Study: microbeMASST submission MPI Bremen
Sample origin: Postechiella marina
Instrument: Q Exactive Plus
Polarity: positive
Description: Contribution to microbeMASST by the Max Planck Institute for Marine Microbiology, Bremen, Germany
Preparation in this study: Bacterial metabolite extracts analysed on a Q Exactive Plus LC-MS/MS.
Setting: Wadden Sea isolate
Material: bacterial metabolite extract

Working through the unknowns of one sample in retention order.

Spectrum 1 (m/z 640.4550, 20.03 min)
115.0865,"12.1"|145.0604,"8.0"|250.2519,"8.7" "C17H32N+"|308.2549,"6.5" "C17H35NNaO2+"|354.2054,"27.3" "C17H33NNaO3S+"|542.4883,"100.0" "C34H65NNaO2+ loss of H2O4S"
Result: Tentative composition C34H67NNaO6S+.
Possible structures for C34H67NO6S [M+Na]+ (probability): Flavocristamide A, CC(C)CCCCCCCCCC=CC(O)C(CS(=O)(=O)O)NC(=O)CC(O)CCCCCCCCCCCC(C)C, p=0.38; none of these, p=0.62

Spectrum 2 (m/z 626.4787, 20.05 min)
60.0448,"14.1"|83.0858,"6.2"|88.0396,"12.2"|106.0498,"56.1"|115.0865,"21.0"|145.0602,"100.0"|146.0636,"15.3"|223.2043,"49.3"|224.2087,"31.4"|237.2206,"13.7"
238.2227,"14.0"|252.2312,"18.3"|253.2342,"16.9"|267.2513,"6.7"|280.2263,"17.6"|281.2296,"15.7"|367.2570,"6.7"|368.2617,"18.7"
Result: C35H65N2O7+; most likely C35H64N2O7 as [M+H]+. No structure assigned. The selected precursor is its M+1 isotope peak.

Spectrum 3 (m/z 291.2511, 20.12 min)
57.0704,"35.1" "C4H9+"|68.9933,"7.3"|71.0859,"15.0" "C5H11+"|80.9055,"6.4"|85.1013,"25.4" "C6H13+"|89.0597,"100.0"|98.9847,"7.5"|139.0142,"8.7"|151.0959,"28.1" "C6H15O4+"|212.1207,"6.6"
Result: [M+H]+ of C16H34O4; probably 2-[2-(2-decoxyethoxy)ethoxy]ethanol, CCCCCCCCCCOCCOCCOCCO or a near isomer. Likely class: Organooxygen compounds.
Possible structures for C16H34O4 [M+H]+ (probability): 2-[2-(2-decoxyethoxy)ethoxy]ethanol, CCCCCCCCCCOCCOCCOCCO, p=0.71; 2-[2-[2-(8-methylnonoxy)ethoxy]ethoxy]ethanol, CC(C)CCCCCCCOCCOCCOCCO, p=0.03; none of these, p=0.26

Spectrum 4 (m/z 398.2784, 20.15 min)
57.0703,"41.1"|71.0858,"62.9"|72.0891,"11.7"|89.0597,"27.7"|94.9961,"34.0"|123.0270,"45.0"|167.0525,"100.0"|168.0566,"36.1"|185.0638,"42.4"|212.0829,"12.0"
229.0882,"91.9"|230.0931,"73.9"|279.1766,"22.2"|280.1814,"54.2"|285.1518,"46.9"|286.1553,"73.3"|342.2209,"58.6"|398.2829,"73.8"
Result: Small ions: 89.0597 C4H9O2+, 71.0858 C5H11+, 57.0703 C4H9+. Formula: undetermined. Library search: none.

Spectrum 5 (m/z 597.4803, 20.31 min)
76.0396,"5.4" "C2H6NO2+"|83.0606,"6.7" "C4H7N2+"|83.0858,"7.6" "C6H11+"|84.0446,"32.6" "C4H6NO+"|97.1013,"4.2" "C7H13+"|101.0711,"15.0" "C4H9N2O+"|109.1012,"5.6" "C8H13+"|111.1165,"4.4" "C8H15+"|115.0861,"5.2" "C5H11N2O+"|121.1007,"5.8" "C9H13+"
129.0653,"32.6" "C5H9N2O2+"|130.0495,"100.0" "C5H8NO3+"|147.0760,"40.6" "C5H11N2O3+"|216.2224,"4.5"|223.2049,"22.0" "C15H27O+"|240.2319,"22.6" "C15H30NO+"|351.2638,"4.2" "C20H35N2O3+"|369.2724,"8.7"
Result: C34H65N2O6+; most likely C34H64N2O6 as [M+H]+. No structure assigned. Likely class: Carboxylic acids and derivatives.
Possible structures for C34H64N2O6 [M+H]+ (probability): CCCCCCCCCCCCCC(=O)OC(CCCCCCCCCCCC)CC(=O)NC(CCC(N)=O)C(=O)O (in silico), p=0.08; CC(C)CCCCCCCCCCC(=O)OC(CCCCCCCCCC(C)C)CC(=O)NC(CCC(N)=O)C(=O)O (in silico), p=0.04; none of these, p=0.88

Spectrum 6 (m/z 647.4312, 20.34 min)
57.0704,"50.8" "C4H9+"|74.0965,"36.7"|84.1032,"6.8"|87.0442,"14.1" "C4H7O2+"|89.0599,"100.0" "C4H9O2+"|121.0643,"14.4" "C8H9O+"|133.0854,"62.8" "C6H13O3+"|147.0797,"12.1" "C10H11O+"|165.0895,"11.6"|184.0735,"6.9"
222.9454,"7.7"|233.1884,"18.0"|277.2148,"34.4" "C18H29O2+"|407.2508,"32.9"|542.4114,"9.4"|560.4288,"63.2"|629.4440,"11.8"
Result: C34H63O11+; most likely C34H62O11 as [M+H]+. No structure assigned.
Possible structures for C34H62O11 [M+H]+ (probability): Oxtoxynol-10, CC(C)(C)CC(C)(C)c1ccc(OCCOCCOCCOCCOCCOCCOCCOCCOCCOCCO)cc1, p=0.46; none of these, p=0.54

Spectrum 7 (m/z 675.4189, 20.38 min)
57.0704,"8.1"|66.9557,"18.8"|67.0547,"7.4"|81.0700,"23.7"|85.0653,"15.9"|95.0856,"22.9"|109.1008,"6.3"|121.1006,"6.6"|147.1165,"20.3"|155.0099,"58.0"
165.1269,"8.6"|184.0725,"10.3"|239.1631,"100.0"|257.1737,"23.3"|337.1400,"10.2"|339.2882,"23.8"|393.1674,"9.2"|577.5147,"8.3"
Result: Small ions: 147.1165 C11H15+, 121.1006 C9H13+, 109.1008 C8H13+, 95.0856 C7H11+, 85.0653 C5H9O+, 81.0700 C6H9+, 67.0547 C5H7+, 57.0704 C4H9+. Candidate ion formulas, none certain: C35H64O10P+, score 0.26. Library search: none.

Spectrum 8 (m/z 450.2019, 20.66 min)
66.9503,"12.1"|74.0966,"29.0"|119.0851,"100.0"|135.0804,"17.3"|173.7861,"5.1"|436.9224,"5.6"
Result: Small ions: 135.0804 C9H11O+, 119.0851 C9H11+, 74.0966 C4H12N+. Formula: undetermined. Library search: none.
